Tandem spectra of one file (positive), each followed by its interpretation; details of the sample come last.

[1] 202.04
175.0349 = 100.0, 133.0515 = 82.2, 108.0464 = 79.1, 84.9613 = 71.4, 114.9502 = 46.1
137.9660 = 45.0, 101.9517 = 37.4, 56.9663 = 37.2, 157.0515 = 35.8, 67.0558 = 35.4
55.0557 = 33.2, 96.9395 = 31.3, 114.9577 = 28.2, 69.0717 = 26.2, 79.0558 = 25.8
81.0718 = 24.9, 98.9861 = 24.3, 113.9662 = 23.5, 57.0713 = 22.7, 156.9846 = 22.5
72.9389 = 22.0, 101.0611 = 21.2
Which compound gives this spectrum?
Likely inorganic or metal-containing ion. A better scan would help confirm this. (p = 0.78). Retention time: 6.2 min.

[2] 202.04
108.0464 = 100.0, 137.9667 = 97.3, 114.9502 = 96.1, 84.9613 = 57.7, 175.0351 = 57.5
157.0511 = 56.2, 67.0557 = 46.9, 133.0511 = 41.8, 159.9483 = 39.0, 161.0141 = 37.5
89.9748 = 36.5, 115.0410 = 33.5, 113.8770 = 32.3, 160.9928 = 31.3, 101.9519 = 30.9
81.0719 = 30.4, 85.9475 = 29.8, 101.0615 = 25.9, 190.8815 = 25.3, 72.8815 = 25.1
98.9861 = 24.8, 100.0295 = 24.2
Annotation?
Likely inorganic or metal-containing ion. A better scan would help confirm this. (p = 0.78). Retention time: 6.3 min.

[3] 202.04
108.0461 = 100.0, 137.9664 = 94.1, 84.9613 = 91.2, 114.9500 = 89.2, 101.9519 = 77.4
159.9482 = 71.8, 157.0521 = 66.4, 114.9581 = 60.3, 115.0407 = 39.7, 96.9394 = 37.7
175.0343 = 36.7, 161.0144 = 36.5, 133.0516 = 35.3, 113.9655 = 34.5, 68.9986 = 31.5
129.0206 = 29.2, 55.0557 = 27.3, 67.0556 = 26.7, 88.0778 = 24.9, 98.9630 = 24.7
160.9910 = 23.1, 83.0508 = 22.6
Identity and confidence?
Likely inorganic or metal-containing ion. A better scan would help confirm this. (p = 0.78). Retention time: 5.9 min.

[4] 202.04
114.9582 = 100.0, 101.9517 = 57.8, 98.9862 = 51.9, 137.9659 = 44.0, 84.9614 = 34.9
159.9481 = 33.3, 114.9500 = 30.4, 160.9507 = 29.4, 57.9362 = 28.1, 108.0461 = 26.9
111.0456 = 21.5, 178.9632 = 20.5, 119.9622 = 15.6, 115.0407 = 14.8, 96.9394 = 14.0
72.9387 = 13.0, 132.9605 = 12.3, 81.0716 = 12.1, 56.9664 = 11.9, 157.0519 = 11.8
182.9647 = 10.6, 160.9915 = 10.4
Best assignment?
Likely inorganic or metal-containing ion. (p = 0.80). Retention time: 4.4 min.

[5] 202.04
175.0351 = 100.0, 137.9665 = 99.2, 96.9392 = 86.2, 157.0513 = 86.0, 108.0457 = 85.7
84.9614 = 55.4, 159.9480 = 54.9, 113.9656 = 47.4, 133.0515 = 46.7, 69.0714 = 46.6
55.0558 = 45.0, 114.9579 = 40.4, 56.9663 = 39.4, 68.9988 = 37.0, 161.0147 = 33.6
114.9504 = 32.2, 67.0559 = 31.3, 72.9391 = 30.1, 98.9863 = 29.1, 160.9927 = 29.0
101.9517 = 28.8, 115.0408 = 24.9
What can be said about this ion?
Likely inorganic or metal-containing ion. A better scan would help confirm this. (p = 0.78). Retention time: 6.2 min.

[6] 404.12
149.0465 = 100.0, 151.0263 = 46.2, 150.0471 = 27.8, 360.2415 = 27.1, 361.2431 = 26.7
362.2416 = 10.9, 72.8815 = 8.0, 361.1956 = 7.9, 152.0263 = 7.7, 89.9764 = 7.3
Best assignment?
Unknown. Retention time: 6.3 min.

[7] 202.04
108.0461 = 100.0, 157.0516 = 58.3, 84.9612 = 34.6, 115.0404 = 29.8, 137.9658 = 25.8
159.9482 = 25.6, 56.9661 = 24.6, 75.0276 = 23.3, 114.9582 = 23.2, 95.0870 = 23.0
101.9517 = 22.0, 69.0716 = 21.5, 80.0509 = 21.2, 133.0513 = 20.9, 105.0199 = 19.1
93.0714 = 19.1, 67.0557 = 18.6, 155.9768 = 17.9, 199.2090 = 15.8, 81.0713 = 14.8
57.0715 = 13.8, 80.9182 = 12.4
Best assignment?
Likely inorganic or metal-containing ion. A better scan would help confirm this. (p = 0.78). Retention time: 7.4 min.

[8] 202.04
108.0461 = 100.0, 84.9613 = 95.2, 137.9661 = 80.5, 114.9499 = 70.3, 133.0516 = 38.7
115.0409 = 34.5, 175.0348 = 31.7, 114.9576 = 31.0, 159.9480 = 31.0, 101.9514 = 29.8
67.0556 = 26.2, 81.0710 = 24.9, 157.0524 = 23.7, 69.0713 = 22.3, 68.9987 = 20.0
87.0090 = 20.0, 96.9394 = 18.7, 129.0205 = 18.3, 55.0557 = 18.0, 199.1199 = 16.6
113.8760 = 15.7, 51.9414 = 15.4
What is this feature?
Likely inorganic or metal-containing ion. A better scan would help confirm this. (p = 0.78). Retention time: 5.9 min.

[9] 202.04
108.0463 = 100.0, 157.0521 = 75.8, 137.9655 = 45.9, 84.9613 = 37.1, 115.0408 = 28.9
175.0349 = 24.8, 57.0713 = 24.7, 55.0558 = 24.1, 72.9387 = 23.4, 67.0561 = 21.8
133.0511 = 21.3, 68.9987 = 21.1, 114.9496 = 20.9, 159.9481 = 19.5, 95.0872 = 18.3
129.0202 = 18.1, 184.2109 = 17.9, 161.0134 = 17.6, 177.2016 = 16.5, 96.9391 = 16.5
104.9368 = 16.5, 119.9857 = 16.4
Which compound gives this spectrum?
Likely inorganic or metal-containing ion. A better scan would help confirm this. (p = 0.78). Retention time: 7.6 min.

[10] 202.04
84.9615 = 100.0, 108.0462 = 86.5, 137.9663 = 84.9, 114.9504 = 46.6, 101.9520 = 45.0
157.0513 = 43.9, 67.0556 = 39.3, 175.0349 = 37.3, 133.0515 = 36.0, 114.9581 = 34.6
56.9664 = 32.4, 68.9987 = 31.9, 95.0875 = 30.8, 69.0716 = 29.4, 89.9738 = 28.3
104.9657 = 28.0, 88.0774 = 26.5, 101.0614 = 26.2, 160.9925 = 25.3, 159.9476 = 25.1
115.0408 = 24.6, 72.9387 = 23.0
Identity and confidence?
Likely inorganic or metal-containing ion. A better scan would help confirm this. (p = 0.78). Retention time: 6.6 min.

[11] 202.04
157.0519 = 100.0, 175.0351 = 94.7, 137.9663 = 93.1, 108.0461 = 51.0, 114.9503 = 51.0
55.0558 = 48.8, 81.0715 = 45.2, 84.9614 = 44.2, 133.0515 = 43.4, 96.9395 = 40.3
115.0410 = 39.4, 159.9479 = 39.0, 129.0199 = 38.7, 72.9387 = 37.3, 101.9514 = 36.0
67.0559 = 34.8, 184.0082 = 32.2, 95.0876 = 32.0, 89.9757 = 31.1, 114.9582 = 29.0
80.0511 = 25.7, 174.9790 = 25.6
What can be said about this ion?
Likely inorganic or metal-containing ion. A better scan would help confirm this. (p = 0.78). Retention time: 6.4 min.

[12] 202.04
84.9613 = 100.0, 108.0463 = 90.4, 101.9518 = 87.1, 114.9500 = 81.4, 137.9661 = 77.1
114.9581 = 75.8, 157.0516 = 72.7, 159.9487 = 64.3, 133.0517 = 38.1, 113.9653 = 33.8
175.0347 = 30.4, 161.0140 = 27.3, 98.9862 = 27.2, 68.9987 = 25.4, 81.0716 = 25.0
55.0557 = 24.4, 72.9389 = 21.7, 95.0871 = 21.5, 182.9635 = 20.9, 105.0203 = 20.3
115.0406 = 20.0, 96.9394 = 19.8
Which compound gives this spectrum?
Likely inorganic or metal-containing ion. A better scan would help confirm this. (p = 0.78). Retention time: 5.5 min.

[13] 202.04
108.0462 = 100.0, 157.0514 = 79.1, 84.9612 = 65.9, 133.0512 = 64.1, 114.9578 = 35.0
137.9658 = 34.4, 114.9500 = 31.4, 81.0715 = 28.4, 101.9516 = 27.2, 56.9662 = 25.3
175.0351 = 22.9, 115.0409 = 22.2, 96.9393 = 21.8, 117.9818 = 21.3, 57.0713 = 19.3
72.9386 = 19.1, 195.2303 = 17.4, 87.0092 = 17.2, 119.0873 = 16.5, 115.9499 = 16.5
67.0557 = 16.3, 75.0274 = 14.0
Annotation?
Likely inorganic or metal-containing ion. A better scan would help confirm this. (p = 0.78). Retention time: 7.0 min.

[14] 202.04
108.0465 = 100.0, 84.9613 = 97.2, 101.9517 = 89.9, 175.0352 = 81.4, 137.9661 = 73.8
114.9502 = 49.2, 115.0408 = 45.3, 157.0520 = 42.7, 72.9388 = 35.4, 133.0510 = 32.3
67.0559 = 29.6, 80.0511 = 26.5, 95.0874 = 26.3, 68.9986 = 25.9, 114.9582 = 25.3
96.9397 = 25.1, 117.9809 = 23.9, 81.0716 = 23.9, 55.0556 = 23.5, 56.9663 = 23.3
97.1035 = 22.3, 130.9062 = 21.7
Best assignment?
Likely inorganic or metal-containing ion. A better scan would help confirm this. (p = 0.78). Retention time: 6.5 min.

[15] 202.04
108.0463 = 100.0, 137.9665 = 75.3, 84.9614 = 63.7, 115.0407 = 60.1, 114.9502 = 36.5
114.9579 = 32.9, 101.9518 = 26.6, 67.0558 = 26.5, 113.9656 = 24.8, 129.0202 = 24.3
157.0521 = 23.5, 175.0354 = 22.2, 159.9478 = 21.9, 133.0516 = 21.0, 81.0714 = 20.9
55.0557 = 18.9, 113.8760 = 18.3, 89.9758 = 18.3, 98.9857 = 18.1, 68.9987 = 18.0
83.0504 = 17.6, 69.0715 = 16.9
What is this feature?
Likely inorganic or metal-containing ion. A better scan would help confirm this. (p = 0.78). Retention time: 7.0 min.

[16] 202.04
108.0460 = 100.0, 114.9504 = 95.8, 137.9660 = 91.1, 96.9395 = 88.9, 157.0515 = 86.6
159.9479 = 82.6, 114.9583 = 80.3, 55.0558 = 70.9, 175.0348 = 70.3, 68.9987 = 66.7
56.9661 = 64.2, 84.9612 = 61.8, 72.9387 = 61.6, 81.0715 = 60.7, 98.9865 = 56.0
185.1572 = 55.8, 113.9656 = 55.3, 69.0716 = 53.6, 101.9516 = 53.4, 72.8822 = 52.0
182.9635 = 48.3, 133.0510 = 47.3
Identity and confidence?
Likely inorganic or metal-containing ion. A better scan would help confirm this. (p = 0.78). Retention time: 6.6 min.

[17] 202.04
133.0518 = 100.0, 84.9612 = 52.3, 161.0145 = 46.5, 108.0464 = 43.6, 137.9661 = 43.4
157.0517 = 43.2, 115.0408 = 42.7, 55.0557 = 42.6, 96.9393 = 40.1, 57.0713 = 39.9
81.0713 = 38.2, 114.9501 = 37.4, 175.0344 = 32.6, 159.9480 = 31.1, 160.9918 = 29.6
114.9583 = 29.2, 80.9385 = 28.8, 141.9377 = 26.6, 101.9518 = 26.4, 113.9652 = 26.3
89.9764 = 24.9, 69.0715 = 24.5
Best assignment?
Likely inorganic or metal-containing ion. A better scan would help confirm this. (p = 0.78). Retention time: 6.0 min.

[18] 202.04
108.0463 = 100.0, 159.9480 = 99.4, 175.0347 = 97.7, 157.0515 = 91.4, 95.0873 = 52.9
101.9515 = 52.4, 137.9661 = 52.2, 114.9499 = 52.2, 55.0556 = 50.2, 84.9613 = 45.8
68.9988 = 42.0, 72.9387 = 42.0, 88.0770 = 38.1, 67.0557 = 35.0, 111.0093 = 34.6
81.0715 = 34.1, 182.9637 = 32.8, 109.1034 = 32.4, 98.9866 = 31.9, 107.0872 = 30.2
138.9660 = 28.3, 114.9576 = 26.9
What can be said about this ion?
Likely inorganic or metal-containing ion. A better scan would help confirm this. (p = 0.78). Retention time: 6.1 min.

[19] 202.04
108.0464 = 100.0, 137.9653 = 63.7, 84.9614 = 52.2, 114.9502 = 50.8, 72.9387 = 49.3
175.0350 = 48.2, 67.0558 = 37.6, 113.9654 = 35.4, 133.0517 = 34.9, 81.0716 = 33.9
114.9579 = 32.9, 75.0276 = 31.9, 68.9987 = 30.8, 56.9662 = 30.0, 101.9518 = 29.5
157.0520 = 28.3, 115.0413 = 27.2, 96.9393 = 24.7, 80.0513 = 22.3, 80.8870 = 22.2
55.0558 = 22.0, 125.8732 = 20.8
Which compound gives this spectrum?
Likely inorganic or metal-containing ion. A better scan would help confirm this. (p = 0.78). Retention time: 6.7 min.

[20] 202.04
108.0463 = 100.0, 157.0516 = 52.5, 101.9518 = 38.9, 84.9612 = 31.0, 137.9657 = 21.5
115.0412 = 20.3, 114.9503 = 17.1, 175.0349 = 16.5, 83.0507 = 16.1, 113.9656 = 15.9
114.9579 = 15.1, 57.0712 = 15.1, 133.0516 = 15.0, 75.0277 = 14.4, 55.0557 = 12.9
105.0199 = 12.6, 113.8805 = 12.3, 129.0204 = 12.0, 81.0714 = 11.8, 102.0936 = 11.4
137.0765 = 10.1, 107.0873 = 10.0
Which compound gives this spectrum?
Likely inorganic or metal-containing ion. A better scan would help confirm this. (p = 0.78). Retention time: 7.7 min.

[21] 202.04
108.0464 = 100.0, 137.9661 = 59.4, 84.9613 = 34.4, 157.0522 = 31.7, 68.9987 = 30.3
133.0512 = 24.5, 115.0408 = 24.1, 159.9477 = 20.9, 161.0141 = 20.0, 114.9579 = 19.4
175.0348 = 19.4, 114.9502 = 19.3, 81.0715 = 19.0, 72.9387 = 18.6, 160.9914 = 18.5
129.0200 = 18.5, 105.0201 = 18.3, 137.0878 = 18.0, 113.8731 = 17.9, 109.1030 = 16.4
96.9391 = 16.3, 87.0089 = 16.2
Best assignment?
Likely inorganic or metal-containing ion. A better scan would help confirm this. (p = 0.78). Retention time: 7.2 min.

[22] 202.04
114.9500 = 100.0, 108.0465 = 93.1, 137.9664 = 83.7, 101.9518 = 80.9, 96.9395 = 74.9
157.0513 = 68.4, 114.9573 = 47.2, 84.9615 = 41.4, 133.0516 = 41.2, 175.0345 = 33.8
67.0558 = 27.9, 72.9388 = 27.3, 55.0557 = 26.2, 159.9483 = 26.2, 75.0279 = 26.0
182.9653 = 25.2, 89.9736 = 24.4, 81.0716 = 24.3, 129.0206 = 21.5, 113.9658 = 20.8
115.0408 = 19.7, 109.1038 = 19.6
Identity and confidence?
Likely inorganic or metal-containing ion. A better scan would help confirm this. (p = 0.78). Retention time: 5.7 min.

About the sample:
The study covers: Bacteria, Fungi
Instrument: Q Exactive Plus
Preparation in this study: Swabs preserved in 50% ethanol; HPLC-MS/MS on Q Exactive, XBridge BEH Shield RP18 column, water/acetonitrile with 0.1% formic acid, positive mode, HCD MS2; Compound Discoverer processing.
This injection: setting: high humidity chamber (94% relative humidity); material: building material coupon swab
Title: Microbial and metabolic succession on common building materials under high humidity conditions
